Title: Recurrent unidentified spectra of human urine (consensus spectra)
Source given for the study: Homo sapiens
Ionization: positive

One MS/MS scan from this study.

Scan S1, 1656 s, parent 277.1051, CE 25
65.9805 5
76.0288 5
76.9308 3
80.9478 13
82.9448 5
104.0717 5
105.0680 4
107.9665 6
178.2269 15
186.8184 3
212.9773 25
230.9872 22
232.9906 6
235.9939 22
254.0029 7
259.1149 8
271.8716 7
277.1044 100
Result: Likely inorganic or metal-containing ion. A better scan would help confirm this. Estimated probability 0.78.
